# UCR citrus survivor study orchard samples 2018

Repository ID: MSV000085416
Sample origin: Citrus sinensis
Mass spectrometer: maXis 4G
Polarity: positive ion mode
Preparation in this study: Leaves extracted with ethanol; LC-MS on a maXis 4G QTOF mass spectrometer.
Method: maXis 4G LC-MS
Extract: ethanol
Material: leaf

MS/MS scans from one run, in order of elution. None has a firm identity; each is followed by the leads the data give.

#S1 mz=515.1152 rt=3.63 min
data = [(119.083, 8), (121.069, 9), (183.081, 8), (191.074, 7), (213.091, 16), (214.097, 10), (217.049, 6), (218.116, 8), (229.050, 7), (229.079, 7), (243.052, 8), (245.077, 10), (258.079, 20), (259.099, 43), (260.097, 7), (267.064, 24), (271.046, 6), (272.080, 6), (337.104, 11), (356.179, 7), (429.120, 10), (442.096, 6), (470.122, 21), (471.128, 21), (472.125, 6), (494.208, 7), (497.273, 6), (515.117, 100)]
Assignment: Ion formula probably C23H24NaO12+. This ion alone may not settle the call.

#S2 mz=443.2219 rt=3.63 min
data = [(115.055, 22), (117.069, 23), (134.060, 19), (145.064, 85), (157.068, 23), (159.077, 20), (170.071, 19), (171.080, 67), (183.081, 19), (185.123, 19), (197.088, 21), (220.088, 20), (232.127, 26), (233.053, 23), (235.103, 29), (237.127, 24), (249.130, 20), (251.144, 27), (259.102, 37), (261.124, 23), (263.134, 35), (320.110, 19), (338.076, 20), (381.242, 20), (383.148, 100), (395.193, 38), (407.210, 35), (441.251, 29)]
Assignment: Fragments with one fitting formula: 170.071 C10H8N3+, 117.069 C9H9+.

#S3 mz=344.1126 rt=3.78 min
data = [(119.085, 4, "C9H11+"), (166.049, 3, "C8H8NO3+"), (171.079, 4, "C12H11O+"), (181.051, 3), (192.101, 3, "C11H14NO2+"), (203.063, 5), (218.041, 4), (218.089, 5), (230.048, 4), (243.175, 8), (255.054, 7), (258.040, 13), (266.081, 43, "C16H12NO3+ loss of C2H6O3"), (267.086, 13), (270.040, 6), (270.088, 3), (272.055, 7, "C14H10NO5+ loss of C4H8O"), (273.061, 4), (286.035, 4), (288.085, 30, "C15H14NO5+ loss of C3H4O"), (300.046, 13), (301.056, 21, "C15H11NO6+•"), (302.061, 5), (316.081, 16, "C16H14NO6+ loss of C2H4"), (327.162, 6), (329.088, 16, "C17H15NO6+•"), (330.091, 5), (344.113, 100, "C18H18NO6+ (precursor)")]
Assignment: Ion formula probably C18H18NO6+. Estimated probability 0.84.

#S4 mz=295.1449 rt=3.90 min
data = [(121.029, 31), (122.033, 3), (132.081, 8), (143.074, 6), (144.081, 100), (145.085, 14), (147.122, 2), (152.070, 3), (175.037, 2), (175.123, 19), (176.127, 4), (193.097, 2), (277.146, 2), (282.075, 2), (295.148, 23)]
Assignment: Fragments with one fitting formula: 144.081 C10H10N+, 132.081 C9H10N+.

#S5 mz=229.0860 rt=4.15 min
data = [(131.048, 3, "C9H7O+ loss of C5H6O2"), (145.064, 1, "C10H9O+ loss of C4H4O2"), (145.101, 1, "C11H13+ loss of C3O3"), (147.045, 1), (155.085, 2, "C12H11+ loss of C2H2O3"), (158.071, 1), (159.043, 4, "C10H7O2+ loss of C4H6O"), (165.070, 2, "C13H9+ loss of CH2O2 + H2O"), (169.066, 1), (170.073, 1), (171.044, 1, "C11H7O2+ loss of C3H6O"), (173.057, 1), (173.096, 1, "C12H13O+ loss of C2O2"), (175.039, 15, "C10H7O3+ loss of C4H6"), (176.047, 3, "C10H8O3+•"), (183.079, 2), (185.060, 1), (186.067, 2, "C12H10O2+•"), (187.040, 5, "C11H7O3+ loss of C3H6"), (187.073, 2), (201.056, 2), (201.093, 1), (211.077, 2), (213.055, 7, "C13H9O3+ loss of CH4"), (214.061, 6), (215.065, 1), (227.072, 1), (229.086, 100, "C14H13O3+ (precursor)")]
Assignment: Ion formula probably C14H13O3+. May be an in-source fragment. Estimated probability 0.55.

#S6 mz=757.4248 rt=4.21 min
data = [(101.070, 4, "C4H9N2O+"), (120.081, 10, "C8H10N+"), (165.101, 4, "C9H13N2O+"), (183.112, 3, "C9H15N2O2+"), (197.128, 4, "C10H17N2O2+"), (217.134, 35, "C13H17N2O+"), (218.136, 4), (225.124, 4), (242.084, 4), (242.149, 4), (245.129, 19, "C14H17N2O2+"), (254.149, 4, "C12H20N3O3+"), (262.155, 11, "C14H20N3O2+"), (276.134, 7, "C14H18N3O3+"), (311.173, 4, "C15H19N8+"), (345.194, 5), (373.187, 38), (374.191, 9), (486.271, 10, "C25H36N5O5+"), (487.275, 4), (573.302, 5, "C28H41N6O7+"), (626.331, 5), (644.344, 14, "C36H46N5O6+"), (645.348, 5), (729.431, 5), (739.415, 7), (740.406, 6), (757.426, 100, "C37H57N8O9+ (precursor)")]
Assignment: Ion C37H57N8O9+, likely [M+H]+ of C37H56N8O9; structure open. This scan alone may not settle the call. Estimated probability 0.79.

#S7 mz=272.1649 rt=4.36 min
data = [(115.056, 3), (172.075, 6, "C11H10NO+"), (183.068, 7), (188.070, 59, "C11H10NO2+ loss of C6H12"), (189.076, 6), (196.043, 4), (202.091, 4), (203.094, 16, "C12H13NO2+•"), (204.100, 3), (209.081, 5), (212.070, 3), (214.044, 4), (214.082, 4), (223.061, 3), (224.107, 13, "C15H14NO+ loss of C2H8O"), (226.086, 44), (227.088, 5), (228.064, 7), (238.086, 4), (240.105, 3), (241.110, 6), (242.045, 8), (253.105, 5), (256.133, 100, "C16H18NO2+ loss of CH4"), (257.067, 45), (257.136, 6), (259.048, 3), (272.165, 42, "C17H22NO2+ (precursor)")]
Assignment: Ion formula probably C17H22NO2+. Estimated probability 0.80.
Chance of each structure for C17H21NO2 [M+H]+: COc1cccc2c(=O)cc(CCC=C(C)C)n(C)c12 (in silico): 8%; 2,4-dimethoxy-8-methyl-3-(3-methylbut-2-enyl)quinoline, COc1nc2c(C)cccc2c(OC)c1CC=C(C)C: 3%; not listed: 89%

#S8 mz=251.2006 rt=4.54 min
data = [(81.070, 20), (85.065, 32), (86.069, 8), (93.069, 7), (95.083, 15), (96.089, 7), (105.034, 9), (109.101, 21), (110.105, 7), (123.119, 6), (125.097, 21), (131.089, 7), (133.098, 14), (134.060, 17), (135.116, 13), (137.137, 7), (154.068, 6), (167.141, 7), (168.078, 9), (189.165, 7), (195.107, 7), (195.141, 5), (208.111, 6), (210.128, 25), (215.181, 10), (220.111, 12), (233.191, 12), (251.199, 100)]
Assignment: Ion formula C16H27O2+; adduct and structure open.

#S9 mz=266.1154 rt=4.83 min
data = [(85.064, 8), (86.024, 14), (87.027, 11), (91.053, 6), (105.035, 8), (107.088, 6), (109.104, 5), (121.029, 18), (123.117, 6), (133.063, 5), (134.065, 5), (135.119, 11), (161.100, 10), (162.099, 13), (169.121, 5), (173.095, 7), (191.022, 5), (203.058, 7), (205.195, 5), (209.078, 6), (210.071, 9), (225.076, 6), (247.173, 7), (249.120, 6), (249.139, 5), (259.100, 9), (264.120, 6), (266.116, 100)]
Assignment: Ion formula C15H17NNaO2+; adduct and structure open. This ion alone may not settle the call.

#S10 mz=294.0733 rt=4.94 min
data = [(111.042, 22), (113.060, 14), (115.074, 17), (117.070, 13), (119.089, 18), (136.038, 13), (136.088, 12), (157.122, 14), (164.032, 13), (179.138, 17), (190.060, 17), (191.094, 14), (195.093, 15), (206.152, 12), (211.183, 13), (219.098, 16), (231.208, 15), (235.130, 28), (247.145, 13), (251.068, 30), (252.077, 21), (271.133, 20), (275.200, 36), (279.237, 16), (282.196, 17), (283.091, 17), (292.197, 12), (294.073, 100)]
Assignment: Ion formula probably C15H13NNaO4+. This ion alone may not settle the call.

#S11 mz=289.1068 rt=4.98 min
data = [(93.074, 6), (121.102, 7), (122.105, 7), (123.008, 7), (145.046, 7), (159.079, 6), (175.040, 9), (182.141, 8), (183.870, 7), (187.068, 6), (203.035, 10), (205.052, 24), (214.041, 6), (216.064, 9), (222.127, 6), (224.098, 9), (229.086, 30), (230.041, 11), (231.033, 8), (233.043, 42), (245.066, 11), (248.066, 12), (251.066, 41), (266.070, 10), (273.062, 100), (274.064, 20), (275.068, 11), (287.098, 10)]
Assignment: Ion formula probably C16H17O5+. This scan alone may not settle the call.

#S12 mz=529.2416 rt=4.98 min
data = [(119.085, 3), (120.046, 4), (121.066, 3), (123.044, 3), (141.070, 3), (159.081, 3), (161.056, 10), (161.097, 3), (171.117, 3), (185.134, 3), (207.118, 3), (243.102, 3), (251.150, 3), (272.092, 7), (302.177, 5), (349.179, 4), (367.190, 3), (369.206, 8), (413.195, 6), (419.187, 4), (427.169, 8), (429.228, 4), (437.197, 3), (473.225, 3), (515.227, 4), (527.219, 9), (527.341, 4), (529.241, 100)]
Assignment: Precursor loses C6H12O6 to 349.179. Fragments with one fitting formula: 171.117 C13H15+, 141.070 C11H9+, 123.044 C7H7O2+, 119.085 C9H11+.

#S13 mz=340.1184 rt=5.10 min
data = [(98.974, 2), (134.999, 1), (180.090, 2), (202.071, 2, "C8H12NO5+"), (231.051, 2), (241.049, 3, "C14H9O4+ loss of C5H9NO"), (254.082, 3), (258.038, 1, "C13H8NO5+ loss of C6H10"), (259.047, 4, "C13H9NO5+•"), (267.053, 2, "C15H9NO4+•"), (268.060, 7, "C15H10NO4+ loss of C4H8O"), (270.075, 4, "C15H12NO4+ loss of C4H6O"), (271.042, 1), (274.072, 7, "C14H12NO5+ loss of C5H6"), (275.975, 1), (279.091, 2), (280.131, 2), (282.076, 7, "C16H12NO4+ loss of C3H6O"), (283.082, 3), (308.093, 3), (310.071, 23, "C17H12NO5+ loss of C2H6"), (311.077, 2), (312.076, 2), (323.117, 2), (325.096, 6), (326.099, 2), (338.139, 2), (340.119, 100, "C19H18NO5+ (precursor)")]
Assignment: Ion C19H18NO5+, likely [M+H]+ of C19H17NO5; structure open. Estimated probability 0.88.

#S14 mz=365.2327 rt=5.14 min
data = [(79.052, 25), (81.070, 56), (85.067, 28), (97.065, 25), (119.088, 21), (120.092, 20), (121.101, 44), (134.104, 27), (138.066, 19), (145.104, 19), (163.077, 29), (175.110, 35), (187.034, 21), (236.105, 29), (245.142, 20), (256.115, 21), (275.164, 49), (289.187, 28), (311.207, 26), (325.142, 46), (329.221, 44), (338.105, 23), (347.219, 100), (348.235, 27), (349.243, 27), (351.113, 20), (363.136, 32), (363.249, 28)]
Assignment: Ion formula C21H33O5+; adduct and structure open. Some main peaks are unassigned, so the spectrum may be mixed.

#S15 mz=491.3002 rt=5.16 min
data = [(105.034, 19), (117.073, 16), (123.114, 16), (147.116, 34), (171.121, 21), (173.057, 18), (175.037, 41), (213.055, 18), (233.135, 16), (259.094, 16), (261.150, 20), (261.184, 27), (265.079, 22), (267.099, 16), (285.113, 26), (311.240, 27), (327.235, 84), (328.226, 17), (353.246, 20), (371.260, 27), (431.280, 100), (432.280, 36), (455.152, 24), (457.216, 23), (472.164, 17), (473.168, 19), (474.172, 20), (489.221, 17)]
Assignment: Fragments with one fitting formula: 147.116 C11H15+.

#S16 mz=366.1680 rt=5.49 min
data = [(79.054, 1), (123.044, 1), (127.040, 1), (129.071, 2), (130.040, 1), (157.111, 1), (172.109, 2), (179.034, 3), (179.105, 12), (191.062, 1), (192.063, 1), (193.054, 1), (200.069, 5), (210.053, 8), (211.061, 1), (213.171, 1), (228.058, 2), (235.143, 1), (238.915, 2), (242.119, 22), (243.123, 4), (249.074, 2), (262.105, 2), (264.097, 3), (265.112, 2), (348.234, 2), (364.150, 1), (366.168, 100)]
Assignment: Ion formula probably C20H25NNaO4+.

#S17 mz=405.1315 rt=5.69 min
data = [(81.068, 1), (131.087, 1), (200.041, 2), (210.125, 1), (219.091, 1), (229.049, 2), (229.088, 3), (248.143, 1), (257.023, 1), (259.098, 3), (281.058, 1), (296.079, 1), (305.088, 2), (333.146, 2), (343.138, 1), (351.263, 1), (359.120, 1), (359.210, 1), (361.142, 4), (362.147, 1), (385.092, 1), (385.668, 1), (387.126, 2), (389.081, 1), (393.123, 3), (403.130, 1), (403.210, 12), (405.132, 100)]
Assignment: Ion formula probably C22H22NaO6+. This ion alone may not settle the call.

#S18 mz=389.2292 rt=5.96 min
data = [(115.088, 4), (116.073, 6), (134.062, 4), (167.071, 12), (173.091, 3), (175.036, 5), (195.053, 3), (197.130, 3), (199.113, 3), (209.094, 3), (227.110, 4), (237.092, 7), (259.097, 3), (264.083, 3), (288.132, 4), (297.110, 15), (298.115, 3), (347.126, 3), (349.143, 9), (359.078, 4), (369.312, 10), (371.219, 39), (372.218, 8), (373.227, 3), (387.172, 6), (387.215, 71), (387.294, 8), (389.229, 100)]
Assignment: Ion formula probably C21H34NaO5+.

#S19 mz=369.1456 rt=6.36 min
data = [(92.050, 3), (93.071, 3), (120.044, 100, "C7H6NO+"), (121.048, 7), (123.078, 2), (133.102, 3), (135.122, 2), (161.094, 3), (166.051, 2), (172.119, 2), (177.044, 5), (187.074, 4), (188.078, 2), (189.071, 3), (204.103, 65, "C12H14NO2+"), (205.100, 3), (219.173, 4), (232.102, 3), (233.081, 10, "C13H13O4+"), (275.094, 3), (275.201, 6), (282.078, 2), (297.091, 3), (309.207, 2), (349.245, 4), (363.084, 2), (367.178, 4), (369.145, 4, "C20H21N2O5+ (precursor)")]
Assignment: Ion C20H21N2O5+, likely [M+H]+ of C20H20N2O5; structure open. Estimated probability 0.74.
